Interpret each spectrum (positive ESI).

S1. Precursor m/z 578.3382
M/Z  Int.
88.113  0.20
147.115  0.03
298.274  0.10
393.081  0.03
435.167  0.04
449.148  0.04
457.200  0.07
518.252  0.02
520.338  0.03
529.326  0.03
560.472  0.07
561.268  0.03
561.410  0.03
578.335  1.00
By mass alone: 88.113 C5H14N+. Observed at 110 s.

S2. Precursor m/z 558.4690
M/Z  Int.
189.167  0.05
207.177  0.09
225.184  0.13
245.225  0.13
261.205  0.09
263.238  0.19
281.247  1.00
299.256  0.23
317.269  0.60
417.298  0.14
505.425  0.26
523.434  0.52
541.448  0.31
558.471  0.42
Tentative composition C32H64NO6+. (p = 0.89). Observed at 115 s.
Peak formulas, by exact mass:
- 558.471: C32H64NO6+ (precursor)
- 541.448: C32H61O6+ loss of NH3
- 523.434: C32H59O5+ loss of H2O + NH3
- 505.425: C32H57O4+ loss of 2 H2O + NH3
- 317.269: C18H37O4+
- 299.256: C18H35O3+
- 281.247: C18H33O2+
- 263.238: C18H31O+
- 261.205: C14H29O4+
- 245.225: C18H29+
- 225.184: C14H25O2+

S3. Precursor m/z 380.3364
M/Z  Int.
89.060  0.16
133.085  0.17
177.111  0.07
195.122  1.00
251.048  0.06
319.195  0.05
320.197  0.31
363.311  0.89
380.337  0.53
[M+NH4]+ of C20H42O5; probably 3,6,9,12-Tetraoxatetracosan-1-ol, CCCCCCCCCCCCOCCOCCOCCOCCO or a near isomer. (p = 0.78). Observed at 109 s.
Ranked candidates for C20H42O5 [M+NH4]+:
- 3,6,9,12-Tetraoxatetracosan-1-ol, CCCCCCCCCCCCOCCOCCOCCOCCO: 78%
- 2-[2-[2-[2-(3-methylundecoxy)ethoxy]ethoxy]ethoxy]ethanol, CCCCCCCCC(C)CCOCCOCCOCCOCCO: 4%
- other: 18%
Peak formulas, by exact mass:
- 380.337: C20H46NO5+ (precursor)
- 363.311: C20H43O5+ loss of NH3
- 195.122: C8H19O5+

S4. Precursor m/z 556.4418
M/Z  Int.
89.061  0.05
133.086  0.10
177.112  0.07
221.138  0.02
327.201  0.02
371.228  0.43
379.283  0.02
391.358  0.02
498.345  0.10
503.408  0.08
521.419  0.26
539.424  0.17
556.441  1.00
Tentatively Octaethylene glycol monododecyl ether, CCCCCCCCCCCCOCCOCCOCCOCCOCCOCCOCCOCCO or a related isomer (C28H58O9, [M+NH4]+). Likely class: Organooxygen compounds. (p = 0.60). Observed at 92 s.
Ranked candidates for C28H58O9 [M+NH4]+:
- Octaethylene glycol monododecyl ether, CCCCCCCCCCCCOCCOCCOCCOCCOCCOCCOCCOCCO: 60%
- CCCCCCCCCCC(C)OCCOCCOCCOCCOCCOCCOCCOCCO (in silico): 3%
- other: 37%
Peak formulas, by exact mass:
- 556.441: C28H62NO9+ (precursor)
- 391.358: C26H47O2+
- 371.228: C16H35O9+
- 327.201: C14H31O8+
- 221.138: C10H21O5+
- 177.112: C8H17O4+
- 133.086: C6H13O3+
- 89.061: C4H9O2+

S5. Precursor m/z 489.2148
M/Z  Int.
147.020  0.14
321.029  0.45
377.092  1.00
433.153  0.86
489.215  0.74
Tentative composition C23H39O7P2+. Another ion of the same compound would help confirm this. (p = 0.78). Observed at 124 s.
Peak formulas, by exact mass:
- 489.215: C23H39O7P2+ (precursor)
- 433.153: C19H31O7P2+ loss of C4H8
- 377.092: C15H23O7P2+
- 321.029: C11H15O7P2+
- 147.020: C5H8O3P+

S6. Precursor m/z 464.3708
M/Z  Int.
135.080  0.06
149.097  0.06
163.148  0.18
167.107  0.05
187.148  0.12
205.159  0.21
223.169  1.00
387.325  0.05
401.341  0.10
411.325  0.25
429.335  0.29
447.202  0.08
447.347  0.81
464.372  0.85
C28H50NO4+; most likely C28H46O4 as [M+NH4]+. No structure assigned. (p = 0.78). Observed at 99 s.
Peak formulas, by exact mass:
- 464.372: C28H50NO4+ (precursor)
- 447.347: C28H47O4+ loss of NH3
- 429.335: C28H45O3+ loss of H2O + NH3
- 411.325: C28H43O2+ loss of 2 H2O + NH3
- 401.341: C27H45O2+ loss of CH5NO2
- 387.325: C26H43O2+ loss of C2H7NO2
- 223.169: C14H23O2+
- 205.159: C14H21O+
- 187.148: C14H19+
- 167.107: C10H15O2+
- 163.148: C12H19+
- 149.097: C10H13O+
- 135.080: C9H11O+

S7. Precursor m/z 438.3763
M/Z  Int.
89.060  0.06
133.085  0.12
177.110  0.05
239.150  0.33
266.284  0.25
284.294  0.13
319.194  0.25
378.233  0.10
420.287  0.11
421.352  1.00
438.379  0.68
C23H52NO6+; most likely C23H48O6 as [M+NH4]+. No structure assigned. Likely class: Organooxygen compounds. This scan alone may not settle the call. (p = 0.91). Observed at 114 s.
Ranked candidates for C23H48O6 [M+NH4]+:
- 2-[2-[2-[2-(2-tridecoxyethoxy)ethoxy]ethoxy]ethoxy]ethanol, CCCCCCCCCCCCCOCCOCCOCCOCCOCCO: 25%
- other: 75%
Peak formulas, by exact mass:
- 438.379: C23H52NO6+ (precursor)
- 421.352: C23H49O6+ loss of NH3
- 239.150: C10H23O6+

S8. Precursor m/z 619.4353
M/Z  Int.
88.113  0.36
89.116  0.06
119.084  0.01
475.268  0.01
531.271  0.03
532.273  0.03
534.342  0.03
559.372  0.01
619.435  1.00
Tentative composition C31H64NaO10+. Another ion of the same compound would help confirm this. Observed at 118 s.

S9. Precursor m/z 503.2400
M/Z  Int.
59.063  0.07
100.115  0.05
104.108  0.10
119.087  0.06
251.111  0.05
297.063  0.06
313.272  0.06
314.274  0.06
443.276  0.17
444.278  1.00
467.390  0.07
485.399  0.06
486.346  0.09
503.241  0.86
By mass alone: 119.087 C9H11+, 104.108 C5H14NO+. Observed at 96 s.

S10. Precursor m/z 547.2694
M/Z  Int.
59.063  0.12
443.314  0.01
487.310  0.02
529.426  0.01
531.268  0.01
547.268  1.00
Tentative composition C25H45N2O7P2+. Another ion of the same compound would help confirm this. Observed at 122 s.

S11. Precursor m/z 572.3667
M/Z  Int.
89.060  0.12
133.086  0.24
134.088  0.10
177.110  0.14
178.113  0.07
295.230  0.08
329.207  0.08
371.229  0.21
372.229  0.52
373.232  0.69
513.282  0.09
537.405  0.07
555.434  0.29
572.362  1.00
Tentative composition C30H55NO7P+. This scan alone may not settle the call. Observed at 113 s.

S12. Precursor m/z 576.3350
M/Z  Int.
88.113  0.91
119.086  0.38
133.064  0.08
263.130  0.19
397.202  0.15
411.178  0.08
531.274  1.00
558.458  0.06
By mass alone: 119.086 C9H11+, 88.113 C5H14N+. Observed at 117 s.

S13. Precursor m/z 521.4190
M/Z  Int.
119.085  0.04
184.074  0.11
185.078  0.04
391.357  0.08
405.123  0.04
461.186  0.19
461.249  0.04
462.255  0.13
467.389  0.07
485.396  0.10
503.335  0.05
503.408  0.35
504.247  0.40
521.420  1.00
Tentative composition C32H57O5+. This scan alone may not settle the call. Observed at 100 s.

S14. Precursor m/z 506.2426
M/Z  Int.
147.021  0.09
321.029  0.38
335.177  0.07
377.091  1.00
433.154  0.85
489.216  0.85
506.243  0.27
C23H42NO7P2+; most likely C23H38O7P2 as [M+NH4]+. No structure assigned. (p = 0.81). Observed at 122 s.
Ranked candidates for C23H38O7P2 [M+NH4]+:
- CC(C)(C)c1cc(C(C)(C)C)c(OP2OCC3(CO2)COP(=O)(O)OC3)c(C(C)(C)C)c1 (in silico): 18%
- other: 82%
Peak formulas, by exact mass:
- 506.243: C23H42NO7P2+ (precursor)
- 489.216: C23H39O7P2+ loss of NH3
- 433.154: C19H31O7P2+ loss of C4H11N
- 377.091: C15H23O7P2+
- 321.029: C11H15O7P2+
- 147.021: C5H8O3P+

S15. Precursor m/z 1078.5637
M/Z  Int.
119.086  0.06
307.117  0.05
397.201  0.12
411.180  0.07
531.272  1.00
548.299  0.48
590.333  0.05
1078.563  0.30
Tentative composition C66H80NO12+. Another ion of the same compound would help confirm this. Some main peaks are unassigned, so the spectrum may be mixed. Observed at 126 s.

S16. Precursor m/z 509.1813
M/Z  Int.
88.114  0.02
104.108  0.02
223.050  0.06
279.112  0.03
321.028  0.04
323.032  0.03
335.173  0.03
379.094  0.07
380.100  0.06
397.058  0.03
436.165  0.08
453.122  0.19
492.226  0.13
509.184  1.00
Losses from the precursor: C4H8 to 453.122. By mass alone: 104.108 C5H14NO+. Observed at 127 s.

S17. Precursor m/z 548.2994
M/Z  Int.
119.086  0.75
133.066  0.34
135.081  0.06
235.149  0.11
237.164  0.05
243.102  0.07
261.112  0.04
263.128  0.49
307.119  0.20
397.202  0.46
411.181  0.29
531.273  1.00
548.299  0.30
C33H42NO6+; most likely C33H38O6 as [M+NH4]+. No structure assigned. (p = 0.88). Observed at 125 s.
Peak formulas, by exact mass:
- 548.299: C33H42NO6+ (precursor)
- 531.273: C33H39O6+ loss of NH3
- 411.181: C24H27O6+
- 397.202: C24H29O5+
- 307.119: C16H19O6+
- 263.128: C15H19O4+
- 261.112: C15H17O4+
- 243.102: C15H15O3+
- 237.164: C18H21+
- 235.149: C18H19+
- 135.081: C9H11O+
- 133.066: C9H9O+
- 119.086: C9H11+

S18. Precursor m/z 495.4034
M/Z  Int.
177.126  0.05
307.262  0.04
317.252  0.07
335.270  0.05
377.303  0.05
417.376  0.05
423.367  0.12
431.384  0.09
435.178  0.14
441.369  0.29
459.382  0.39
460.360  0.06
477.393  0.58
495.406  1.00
Tentative composition C30H55O5+. This scan alone may not settle the call. (p = 0.78). Observed at 106 s.
Peak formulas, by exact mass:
- 495.406: C30H55O5+ (precursor)
- 477.393: C30H53O4+ loss of H2O
- 459.382: C30H51O3+ loss of 2 H2O
- 417.376: C28H49O2+ loss of C2H6O3
- 377.303: C24H41O3+
- 307.262: C20H35O2+

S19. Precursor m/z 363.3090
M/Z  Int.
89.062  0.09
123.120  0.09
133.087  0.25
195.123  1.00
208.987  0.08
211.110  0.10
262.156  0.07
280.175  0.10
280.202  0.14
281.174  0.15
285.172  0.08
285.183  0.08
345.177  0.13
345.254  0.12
Tentatively 3,6,9,12-Tetraoxatetracosan-1-ol, CCCCCCCCCCCCOCCOCCOCCOCCO or a related isomer (C20H42O5, [M+H]+). Likely class: Organooxygen compounds. (p = 0.60). Observed at 104 s.
Ranked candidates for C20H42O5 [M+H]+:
- 3,6,9,12-Tetraoxatetracosan-1-ol, CCCCCCCCCCCCOCCOCCOCCOCCO: 41%
- 2-[2-[2-[2-(3-methylundecoxy)ethoxy]ethoxy]ethoxy]ethanol, CCCCCCCCC(C)CCOCCOCCOCCOCCO: 5%
- 2-[2-[2-[2-(2-methylundecoxy)ethoxy]ethoxy]ethoxy]ethanol, CCCCCCCCCC(C)COCCOCCOCCOCCO: 4%
- 2-[2-[2-[2-(2-ethyldecoxy)ethoxy]ethoxy]ethoxy]ethanol, CCCCCCCCC(CC)COCCOCCOCCOCCO: 3%
- 2-[2-[2-[2-(3-ethyldecoxy)ethoxy]ethoxy]ethoxy]ethanol, CCCCCCCC(CC)CCOCCOCCOCCOCCO: 3%
- other: 44%
Peak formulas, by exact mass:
- 195.123: C8H19O5+

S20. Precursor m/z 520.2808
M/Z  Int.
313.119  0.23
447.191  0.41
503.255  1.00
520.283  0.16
Losses from the precursor: NH3 to 503.255. Ranked ion formulas (unconfirmed): C30H38N3O5+ 0.52; C25H43N3NaO5S+ 0.14. Under C30H38N3O5+: fragments: 503.255 C30H35N2O5+, 447.191 C26H27N2O5+, 313.119 C17H17N2O4+. Observed at 117 s.

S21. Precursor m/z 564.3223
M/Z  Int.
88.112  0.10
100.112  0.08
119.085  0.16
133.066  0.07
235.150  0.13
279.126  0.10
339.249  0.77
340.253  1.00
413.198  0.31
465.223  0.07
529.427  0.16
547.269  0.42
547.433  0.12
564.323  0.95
By mass alone: 119.085 C9H11+, 100.112 C6H14N+, 88.112 C5H14N+. Observed at 107 s.

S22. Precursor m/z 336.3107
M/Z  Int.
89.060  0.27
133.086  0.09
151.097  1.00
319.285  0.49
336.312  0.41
[M+NH4]+ of C18H38O4; probably Triethylene Glycol Monododecyl Ether, CCCCCCCCCCCCOCCOCCOCCO or a near isomer. Likely class: Organooxygen compounds. (p = 0.80). Observed at 109 s.
Ranked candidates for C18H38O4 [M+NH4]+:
- Triethylene Glycol Monododecyl Ether, CCCCCCCCCCCCOCCOCCOCCO: 80%
- 2-[2-[2-(10-methylundecoxy)ethoxy]ethoxy]ethanol, CC(C)CCCCCCCCCOCCOCCOCCO: 3%
- other: 17%
Peak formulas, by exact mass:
- 336.312: C18H42NO4+ (precursor)
- 319.285: C18H39O4+ loss of NH3
- 151.097: C6H15O4+

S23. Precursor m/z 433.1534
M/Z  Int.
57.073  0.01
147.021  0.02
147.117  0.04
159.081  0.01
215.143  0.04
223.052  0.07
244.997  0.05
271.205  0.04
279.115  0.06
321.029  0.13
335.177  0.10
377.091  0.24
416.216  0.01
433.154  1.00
Losses from the precursor: C4H8 to 377.091, H3PO4 to 335.177. By mass alone: 147.117 C11H15+. Observed at 121 s.

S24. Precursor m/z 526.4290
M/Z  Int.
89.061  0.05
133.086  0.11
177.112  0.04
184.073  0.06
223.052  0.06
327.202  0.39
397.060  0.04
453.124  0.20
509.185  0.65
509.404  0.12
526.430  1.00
C27H60NO8+; most likely C27H56O8 as [M+NH4]+. No structure assigned. Observed at 124 s.

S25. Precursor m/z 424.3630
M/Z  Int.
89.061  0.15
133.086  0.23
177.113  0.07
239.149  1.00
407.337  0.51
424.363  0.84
[M+NH4]+ of C22H46O6; probably Laureth-5, CCCCCCCCCCCCOCCOCCOCCOCCOCCO or a near isomer. (p = 0.78). Observed at 101 s.
Ranked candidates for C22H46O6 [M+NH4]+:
- Laureth-5, CCCCCCCCCCCCOCCOCCOCCOCCOCCO: 78%
- CCCCCCCCCCC(C)OCCOCCOCCOCCOCCO: 4%
- other: 18%
Peak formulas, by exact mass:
- 424.363: C22H50NO6+ (precursor)
- 407.337: C22H47O6+ loss of NH3
- 239.149: C10H23O6+

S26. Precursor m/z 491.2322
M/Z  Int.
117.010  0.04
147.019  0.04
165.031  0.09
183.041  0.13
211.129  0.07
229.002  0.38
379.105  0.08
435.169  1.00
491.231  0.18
Tentative composition C23H41O7P2+. (p = 0.59). Observed at 112 s.
Peak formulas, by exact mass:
- 491.231: C23H41O7P2+ (precursor)
- 435.169: C19H33O7P2+ loss of C4H8
- 379.105: C15H25O7P2+
- 229.002: C5H11O6P2+
- 165.031: C5H10O4P+

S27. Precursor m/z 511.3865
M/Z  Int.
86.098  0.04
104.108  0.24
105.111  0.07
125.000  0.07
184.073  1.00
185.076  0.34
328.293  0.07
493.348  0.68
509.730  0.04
C25H56N2O6P+; most likely C25H52NO6P as [M+NH4]+. No structure assigned. Likely class: Glycerophospholipids. (p = 0.75). Observed at 116 s.
Peak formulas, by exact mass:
- 184.073: C5H15NO4P+
- 125.000: C2H6O4P+
- 104.108: C5H14NO+

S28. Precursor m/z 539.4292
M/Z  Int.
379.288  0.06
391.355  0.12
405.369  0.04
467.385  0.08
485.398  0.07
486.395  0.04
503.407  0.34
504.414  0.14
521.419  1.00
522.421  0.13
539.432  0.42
C32H59O6+; most likely C32H58O6 as [M+H]+. No structure assigned. (p = 0.72). Observed at 89 s.
Ranked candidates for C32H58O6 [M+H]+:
- 13,20-dioxodotriacontanedioic acid, O=C(O)CCCCCCCCCCCC(=O)CCCCCCC(=O)CCCCCCCCCCCC(=O)O: 11%
- other: 89%
Peak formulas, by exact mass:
- 539.432: C32H59O6+ (precursor)
- 521.419: C32H57O5+ loss of H2O
- 504.414: C32H56O4+•
- 503.407: C32H55O4+ loss of 2 H2O
- 485.398: C32H53O3+ loss of 3 H2O
- 467.385: C32H51O2+ loss of H8O4
- 391.355: C26H47O2+

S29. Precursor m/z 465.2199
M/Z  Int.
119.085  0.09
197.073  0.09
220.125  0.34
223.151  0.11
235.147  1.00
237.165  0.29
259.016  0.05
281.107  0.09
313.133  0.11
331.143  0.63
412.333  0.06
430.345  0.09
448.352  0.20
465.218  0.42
Ranked ion formulas (unconfirmed): C27H33N2O3S+ 0.25. Observed at 109 s.

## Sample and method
Sample origin: Homo sapiens
Clinical group: scleroderma with PAH
Method: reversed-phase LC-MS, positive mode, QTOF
Material: plasma
Treatment: peak exercise
Data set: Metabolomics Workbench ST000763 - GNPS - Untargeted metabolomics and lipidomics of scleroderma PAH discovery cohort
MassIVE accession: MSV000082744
